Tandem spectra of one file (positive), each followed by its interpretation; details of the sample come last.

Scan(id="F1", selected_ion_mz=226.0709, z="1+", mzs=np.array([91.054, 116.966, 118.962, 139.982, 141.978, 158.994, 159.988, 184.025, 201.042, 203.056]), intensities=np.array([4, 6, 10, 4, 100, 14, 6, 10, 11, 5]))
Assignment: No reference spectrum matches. Tentative formulas, best first: C11H16NS2+, score 0.11. Mass differences fit C3H6 to 184.025. Observed at 12 s.

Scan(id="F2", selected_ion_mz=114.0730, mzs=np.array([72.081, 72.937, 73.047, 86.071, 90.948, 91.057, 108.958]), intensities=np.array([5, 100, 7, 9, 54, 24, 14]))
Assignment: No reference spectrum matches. No formula scored well. Observed at 18 s.

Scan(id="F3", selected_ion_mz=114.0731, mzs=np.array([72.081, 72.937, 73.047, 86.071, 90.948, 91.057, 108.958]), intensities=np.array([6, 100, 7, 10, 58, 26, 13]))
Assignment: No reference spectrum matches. No formula scored well. Observed at 54 s.

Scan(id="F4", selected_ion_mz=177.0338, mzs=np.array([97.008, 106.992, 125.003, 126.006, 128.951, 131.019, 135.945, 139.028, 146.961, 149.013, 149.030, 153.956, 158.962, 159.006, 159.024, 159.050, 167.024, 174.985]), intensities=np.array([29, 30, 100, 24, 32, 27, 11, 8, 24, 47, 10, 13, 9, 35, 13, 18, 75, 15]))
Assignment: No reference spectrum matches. No formula scored well. Mass differences fit H2O to 159.024. Observed at 71 s.

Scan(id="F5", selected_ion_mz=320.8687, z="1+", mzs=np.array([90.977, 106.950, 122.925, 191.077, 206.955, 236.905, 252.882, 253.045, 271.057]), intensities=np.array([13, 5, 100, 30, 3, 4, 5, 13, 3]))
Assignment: Likely inorganic or metal-containing ion. Confidence 0.80. Observed at 83 s.

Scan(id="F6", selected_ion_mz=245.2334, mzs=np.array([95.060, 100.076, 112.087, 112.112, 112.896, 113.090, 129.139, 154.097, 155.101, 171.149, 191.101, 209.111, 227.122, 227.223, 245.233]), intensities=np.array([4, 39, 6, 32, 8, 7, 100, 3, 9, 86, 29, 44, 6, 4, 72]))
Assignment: Peaks explained: 171.149 C9H19N2O+, 129.139 C7H17N2+. Likely N1-acetylspermine, CC(=O)NCCCNCCCCNCCCN or a close isomer (C12H28N4O, [M+H]+). Confidence 0.89. Observed at 89 s.
Ranked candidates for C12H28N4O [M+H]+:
N1-acetylspermine, CC(=O)NCCCNCCCCNCCCN: 0.44
not listed: 0.56

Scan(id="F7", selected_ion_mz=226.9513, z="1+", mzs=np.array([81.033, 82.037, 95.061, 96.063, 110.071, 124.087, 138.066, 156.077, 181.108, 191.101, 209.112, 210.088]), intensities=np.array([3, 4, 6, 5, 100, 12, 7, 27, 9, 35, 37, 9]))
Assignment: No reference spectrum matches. No formula scored well. Observed at 89 s.

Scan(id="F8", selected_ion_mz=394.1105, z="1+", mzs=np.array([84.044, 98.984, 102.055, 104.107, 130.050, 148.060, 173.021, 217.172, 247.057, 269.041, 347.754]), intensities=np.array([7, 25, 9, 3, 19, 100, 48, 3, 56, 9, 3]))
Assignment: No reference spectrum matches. Tentative formulas, best first: C16H21NNaO9+, score 0.78; C11H25NO12P+, score 0.22. Top candidate: [M+Na]+ of C16H21NO9. Assuming C16H21NNaO9+: assigned ions: 247.057 C11H12NaO5+, 173.021 C8H6NaO3+, 148.060 C5H10NO4+, 130.050 C5H8NO3+. Observed at 95 s.

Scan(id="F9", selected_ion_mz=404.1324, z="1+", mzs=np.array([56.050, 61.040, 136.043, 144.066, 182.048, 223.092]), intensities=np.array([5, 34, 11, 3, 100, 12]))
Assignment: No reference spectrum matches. No formula scored well. By mass alone: 56.050 C3H6N+. Observed at 101 s.

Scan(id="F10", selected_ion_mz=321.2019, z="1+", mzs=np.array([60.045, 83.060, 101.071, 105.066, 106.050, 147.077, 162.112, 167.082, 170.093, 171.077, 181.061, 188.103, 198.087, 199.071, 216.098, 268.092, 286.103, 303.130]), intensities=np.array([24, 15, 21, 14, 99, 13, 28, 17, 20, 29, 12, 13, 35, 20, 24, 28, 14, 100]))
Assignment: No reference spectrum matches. No formula scored well. By mass alone: 170.093 C7H12N3O2+, 162.112 C7H16NO3+, 106.050 C3H8NO3+, 101.071 C4H9N2O+, 60.045 C2H6NO+. Observed at 101 s.

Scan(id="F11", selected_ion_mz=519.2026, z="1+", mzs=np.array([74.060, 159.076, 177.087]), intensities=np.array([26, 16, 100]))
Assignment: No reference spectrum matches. Tentative formulas, best first: C18H35N2O15+, score 0.44. By mass alone: 159.076 C6H11N2O3+, 74.060 C3H8NO+. Observed at 104 s.

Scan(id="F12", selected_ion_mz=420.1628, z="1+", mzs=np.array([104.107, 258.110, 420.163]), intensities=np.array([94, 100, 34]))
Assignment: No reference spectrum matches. Tentative formulas, best first: C19H27NNaO8+, score 0.57. Top candidate: [M+Na]+ of C19H27NO8. Assuming C19H27NNaO8+: fragment formulas: 258.110 C13H17NNaO3+, 104.107 C5H14NO+. Mass differences fit C6H10O5 to 258.110. Observed at 105 s.

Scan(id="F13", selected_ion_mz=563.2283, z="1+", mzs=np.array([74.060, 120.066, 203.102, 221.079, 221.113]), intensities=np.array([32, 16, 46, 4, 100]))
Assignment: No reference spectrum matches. Tentative formulas, best first: C20H39N2O16+, score 0.32; C33H31N4O5+, score 0.11. By mass alone: 120.066 C4H10NO3+, 74.060 C3H8NO+. Observed at 109 s.

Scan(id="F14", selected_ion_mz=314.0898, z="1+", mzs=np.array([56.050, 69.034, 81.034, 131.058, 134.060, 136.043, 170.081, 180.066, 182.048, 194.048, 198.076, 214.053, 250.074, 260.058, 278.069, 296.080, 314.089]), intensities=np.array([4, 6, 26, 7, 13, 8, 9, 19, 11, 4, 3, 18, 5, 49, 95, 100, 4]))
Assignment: Fragment formulas: 296.080 C10H18NO7S+, 278.069 C10H16NO6S+, 260.058 C10H14NO5S+. Ion formula probably C10H20NO8S+. Confidence 0.80. Observed at 115 s.

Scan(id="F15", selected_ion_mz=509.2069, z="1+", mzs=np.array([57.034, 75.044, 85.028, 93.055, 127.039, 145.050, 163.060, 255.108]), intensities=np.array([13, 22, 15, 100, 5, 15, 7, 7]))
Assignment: Ion formula probably C18H37O16+. Another ion of the same compound would help confirm this. Confidence 0.57. Observed at 117 s.

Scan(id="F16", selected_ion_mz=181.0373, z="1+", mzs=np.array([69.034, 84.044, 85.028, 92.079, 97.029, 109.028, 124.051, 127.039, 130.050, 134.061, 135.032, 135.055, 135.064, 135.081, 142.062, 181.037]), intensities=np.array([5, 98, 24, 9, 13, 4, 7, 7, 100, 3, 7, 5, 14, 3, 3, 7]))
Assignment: Assigned ions: 130.050 C5H8NO3+, 84.044 C4H6NO+. Likely formula C5H9ClN2O3 ([M+H]+, ion C5H10ClN2O3+). Confidence 0.77. Observed at 118 s.
Ranked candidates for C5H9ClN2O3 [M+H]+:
2-amino-5-(chloroamino)-5-oxopentanoic acid, NC(CCC(=O)NCl)C(=O)O: 0.48
5-amino-2-(chloroamino)-5-oxopentanoic acid, NC(=O)CCC(NCl)C(=O)O: 0.07
not listed: 0.45

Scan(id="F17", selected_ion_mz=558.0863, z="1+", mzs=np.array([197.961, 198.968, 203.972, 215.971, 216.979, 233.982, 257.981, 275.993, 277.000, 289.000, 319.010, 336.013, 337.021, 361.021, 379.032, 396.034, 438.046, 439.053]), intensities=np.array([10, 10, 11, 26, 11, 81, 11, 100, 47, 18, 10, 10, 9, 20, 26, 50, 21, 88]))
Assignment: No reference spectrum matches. No formula scored well. Mass differences fit C6H10O5 to 396.034, C12H20O10 to 233.982. Observed at 120 s.

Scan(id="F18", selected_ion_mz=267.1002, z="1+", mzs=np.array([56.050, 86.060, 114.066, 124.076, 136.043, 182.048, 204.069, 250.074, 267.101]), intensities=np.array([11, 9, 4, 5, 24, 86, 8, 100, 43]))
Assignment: Assigned ions: 250.074 C9H16NO5S+, 182.048 C5H12NO4S+, 136.043 C4H10NO2S+, 56.050 C3H6N+. Ion formula probably C9H19N2O5S+. Confidence 0.75. Observed at 132 s.

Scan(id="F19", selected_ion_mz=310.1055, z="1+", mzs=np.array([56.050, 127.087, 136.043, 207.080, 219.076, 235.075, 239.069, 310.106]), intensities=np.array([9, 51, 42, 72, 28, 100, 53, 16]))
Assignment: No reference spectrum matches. No formula scored well. Mass differences fit C2H5NO2 to 235.075. By mass alone: 127.087 C6H11N2O+, 56.050 C3H6N+. Observed at 137 s.

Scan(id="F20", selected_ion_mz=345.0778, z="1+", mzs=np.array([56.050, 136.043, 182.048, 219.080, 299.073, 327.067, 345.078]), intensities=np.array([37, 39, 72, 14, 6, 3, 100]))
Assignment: Peaks explained: 219.080 C8H15N2O3S+, 182.048 C5H12NO4S+, 136.043 C4H10NO2S+, 56.050 C3H6N+. Likely formula C10H20N2O7S2 ([M+H]+, ion C10H21N2O7S2+). Confidence 0.72. Observed at 138 s.
Ranked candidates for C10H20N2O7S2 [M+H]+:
CS(=O)(=O)CCC(N)C(=O)NC(CCS(C)(=O)=O)C(=O)O: 0.43
CC(CS(C)(=O)=O)NC(=O)NC(CCS(C)(=O)=O)C(=O)O: 0.04
CCS(=O)(=O)CCNC(=O)NC(CCS(C)(=O)=O)C(=O)O: 0.04
not listed: 0.49

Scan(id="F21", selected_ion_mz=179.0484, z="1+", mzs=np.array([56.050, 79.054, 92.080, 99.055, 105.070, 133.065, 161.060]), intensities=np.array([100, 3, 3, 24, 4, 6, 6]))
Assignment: Fragment formulas: 99.055 C4H7N2O+, 56.050 C3H6N+. Likely formula C5H10N2O3S ([M+H]+, ion C5H11N2O3S+). Confidence 0.78. Observed at 146 s.

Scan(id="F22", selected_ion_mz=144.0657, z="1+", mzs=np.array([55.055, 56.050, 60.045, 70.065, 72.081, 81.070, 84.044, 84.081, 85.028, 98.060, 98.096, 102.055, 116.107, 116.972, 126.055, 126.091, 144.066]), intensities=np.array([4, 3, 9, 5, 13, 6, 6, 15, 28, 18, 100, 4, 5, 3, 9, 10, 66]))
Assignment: Main product ions: 98.060 C5H8NO+, 85.028 C4H5O2+. Ion formula C6H10NO3+; adduct and structure open. Observed at 155 s.

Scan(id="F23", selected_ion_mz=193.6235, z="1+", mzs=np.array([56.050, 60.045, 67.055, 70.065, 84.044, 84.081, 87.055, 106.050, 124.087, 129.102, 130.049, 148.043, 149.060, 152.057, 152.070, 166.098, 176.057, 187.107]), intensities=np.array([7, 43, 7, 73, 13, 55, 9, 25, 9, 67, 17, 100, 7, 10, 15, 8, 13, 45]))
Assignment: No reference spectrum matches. No formula scored well. Observed at 157 s.

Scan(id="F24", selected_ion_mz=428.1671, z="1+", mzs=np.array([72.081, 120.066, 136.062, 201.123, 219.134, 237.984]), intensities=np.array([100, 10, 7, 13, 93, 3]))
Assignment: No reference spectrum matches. Tentative formulas, best first: C19H22N7O5+, score 0.08. By mass alone: 136.062 C5H6N5+, 120.066 C4H10NO3+, 72.081 C4H10N+. Observed at 159 s.

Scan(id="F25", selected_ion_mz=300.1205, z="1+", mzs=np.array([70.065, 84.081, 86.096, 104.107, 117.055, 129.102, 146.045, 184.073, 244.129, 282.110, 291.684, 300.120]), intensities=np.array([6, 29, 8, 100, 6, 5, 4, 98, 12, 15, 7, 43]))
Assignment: Fragments: 282.110 C10H21NO6P+, 184.073 C5H15NO4P+, 104.107 C5H14NO+, 84.081 C5H10N+. Likely the lipid LPC 2:0 (C10H22NO7P, [M+H]+). Confidence 0.78. Observed at 162 s.

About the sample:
Source: Homo sapiens
Preparation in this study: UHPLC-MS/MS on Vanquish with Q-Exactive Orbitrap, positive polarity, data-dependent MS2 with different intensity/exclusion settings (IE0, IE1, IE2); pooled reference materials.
This injection: method: LC-MS/MS positive, data-dependent MS2 setting IE0; material: vaginal fluid
Data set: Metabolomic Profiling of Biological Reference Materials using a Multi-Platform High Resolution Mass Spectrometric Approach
